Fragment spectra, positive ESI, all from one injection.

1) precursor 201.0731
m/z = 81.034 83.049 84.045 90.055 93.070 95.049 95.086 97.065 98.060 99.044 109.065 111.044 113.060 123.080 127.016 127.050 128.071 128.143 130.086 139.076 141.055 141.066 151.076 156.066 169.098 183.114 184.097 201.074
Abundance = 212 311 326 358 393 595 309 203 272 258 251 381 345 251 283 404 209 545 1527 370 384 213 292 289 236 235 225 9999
C7H14NaO5+; most likely C7H14O5 as [M+Na]+. No structure assigned. Elutes at 1.1 min.

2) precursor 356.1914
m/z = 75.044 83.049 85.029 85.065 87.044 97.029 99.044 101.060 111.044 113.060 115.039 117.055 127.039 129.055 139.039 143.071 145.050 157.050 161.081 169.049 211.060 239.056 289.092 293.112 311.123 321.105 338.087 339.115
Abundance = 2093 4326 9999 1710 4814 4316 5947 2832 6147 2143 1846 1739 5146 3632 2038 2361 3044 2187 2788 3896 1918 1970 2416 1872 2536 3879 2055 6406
label = [C3H7O2+] [C5H7O+] [C4H5O2+] [C5H9O+] [C4H7O2+] [C5H5O2+] [C5H7O2+] [C5H9O2+] [C6H7O2+] [C6H9O2+] [C5H7O3+] [C5H9O3+] [C6H7O3+] [C6H9O3+] [C7H7O3+] [C7H11O3+] [C6H9O4+] [C7H9O4+] [C7H13O4+] [C8H9O4+] - - - - - - - -
C14H30NO9+; most likely C14H26O9 as [M+NH4]+. No structure assigned. Estimated probability 0.88. Elutes at 1.2 min.

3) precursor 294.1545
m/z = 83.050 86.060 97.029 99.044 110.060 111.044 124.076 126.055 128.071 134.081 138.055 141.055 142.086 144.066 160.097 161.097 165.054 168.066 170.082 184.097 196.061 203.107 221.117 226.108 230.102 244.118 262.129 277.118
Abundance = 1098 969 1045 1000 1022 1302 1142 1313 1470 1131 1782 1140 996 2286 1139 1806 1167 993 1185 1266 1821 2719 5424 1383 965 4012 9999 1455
label = [C5H7O+] [C4H8NO+] [C5H5O2+] [C5H7O2+] [C6H8NO+] [C6H7O2+] [C7H10NO+] [C6H8NO2+] [C6H10NO2+] [C5H12NO3+] [C7H8NO2+] [C7H9O3+] [C7H12NO2+] [C6H10NO3+] [C7H14NO3+] [C11H13O+] [C9H9O3+] - - [C9H14NO3+] [C9H10NO4+ loss of C3H14O3] - - [C11H16NO4+ loss of CH8O3] [C10H16NO5+ loss of C2H8O2] [C11H18NO5+ loss of CH6O2] [C11H20NO6+ loss of CH4O] -
C12H24NO7+; most likely C12H23NO7 as [M+H]+. No structure assigned. Estimated probability 0.87. Elutes at 1.3 min.

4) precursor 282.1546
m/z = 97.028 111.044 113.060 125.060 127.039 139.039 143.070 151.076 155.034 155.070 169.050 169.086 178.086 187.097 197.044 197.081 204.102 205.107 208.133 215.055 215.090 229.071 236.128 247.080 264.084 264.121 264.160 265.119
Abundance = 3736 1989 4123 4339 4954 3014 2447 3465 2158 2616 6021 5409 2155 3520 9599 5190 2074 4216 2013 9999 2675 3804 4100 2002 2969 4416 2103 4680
label = [C5H5O2+] [C6H7O2+] [C6H9O2+] [C7H9O2+] [C6H7O3+] [C7H7O3+] [C7H11O3+] [C9H11O2+] [C7H7O4+] [C8H11O3+] [C8H9O4+] [C9H13O3+] [C10H12NO2+] [C9H15O4+ loss of C2H9NO3] - [C10H13O4+ loss of CH11NO3] - [C9H17O5+ loss of C2H7NO2] - - - - - - - - - -
Best ion formula, uncertain: C11H24NO7+. This scan alone may not settle the call. Estimated probability 0.75. Elutes at 1.3 min.

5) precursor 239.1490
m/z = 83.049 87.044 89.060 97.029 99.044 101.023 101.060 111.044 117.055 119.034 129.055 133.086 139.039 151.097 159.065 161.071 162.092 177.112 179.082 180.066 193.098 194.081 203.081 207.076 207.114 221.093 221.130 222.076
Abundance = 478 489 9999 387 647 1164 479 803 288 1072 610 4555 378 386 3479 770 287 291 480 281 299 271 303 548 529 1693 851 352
Candidate ion formulas, none certain: C10H23O6+ (72% of fragment height). Top candidate: [M+H]+ of C10H22O6. If C10H23O6+: main product ions: 159.065 C7H11O4+, 133.086 C6H13O3+, 129.055 C6H9O3+, 119.034 C4H7O4+, 111.044 C6H7O2+, 101.060 C5H9O2+, 101.023 C4H5O3+, 99.044 C5H7O2+, 89.060 C4H9O2+, 87.044 C4H7O2+, 83.049 C5H7O+. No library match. Elutes at 1.1 min.

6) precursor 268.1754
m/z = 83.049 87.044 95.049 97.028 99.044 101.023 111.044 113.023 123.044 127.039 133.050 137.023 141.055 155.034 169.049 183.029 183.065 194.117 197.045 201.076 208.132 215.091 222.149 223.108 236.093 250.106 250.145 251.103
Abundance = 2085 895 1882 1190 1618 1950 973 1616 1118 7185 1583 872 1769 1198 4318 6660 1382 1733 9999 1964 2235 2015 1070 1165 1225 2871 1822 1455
Best ion formula, uncertain: C11H26NO6+. The call may need more than this one scan. Elutes at 1.2 min.

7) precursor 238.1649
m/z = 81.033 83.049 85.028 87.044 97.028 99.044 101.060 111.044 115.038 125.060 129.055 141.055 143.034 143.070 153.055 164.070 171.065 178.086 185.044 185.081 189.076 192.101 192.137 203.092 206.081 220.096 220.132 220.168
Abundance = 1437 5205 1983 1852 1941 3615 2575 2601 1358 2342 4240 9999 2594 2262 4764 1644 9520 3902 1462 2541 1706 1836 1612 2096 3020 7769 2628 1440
Best ion formula, uncertain: C10H24NO5+. This ion alone may not settle the call. Elutes at 1.3 min.

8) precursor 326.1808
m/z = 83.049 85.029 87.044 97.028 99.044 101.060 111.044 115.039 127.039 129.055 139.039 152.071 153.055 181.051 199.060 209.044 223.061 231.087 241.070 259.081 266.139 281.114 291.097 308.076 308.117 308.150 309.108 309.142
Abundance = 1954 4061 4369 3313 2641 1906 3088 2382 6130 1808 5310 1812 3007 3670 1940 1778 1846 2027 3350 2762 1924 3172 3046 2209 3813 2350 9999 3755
label = [C5H7O+] [C4H5O2+] [C4H7O2+] [C5H5O2+] [C5H7O2+] [C5H9O2+] [C6H7O2+] [C5H7O3+] [C6H7O3+] [C6H9O3+] [C7H7O3+] [C8H10NO2+] [C8H9O3+] - - - - [C10H15O6+ loss of C3H13NO2] - - - - - - - - - -
Best ion formula, uncertain: C13H28NO8+. The call may need more than this one scan. Estimated probability 0.66. Elutes at 1.3 min.
Candidates for C13H27NO8 [M+H]+, with the chance of each: 41% NC(=O)OCCOCCOCCOCCOCCOCCO; 59% other

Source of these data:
Source given for the study: Ocean Environmental Samples
Acquired on: Q Exactive
Method: Q Exactive LC-MS
Dataset: 220420 PlumesBlooms EnvMetabOrbi
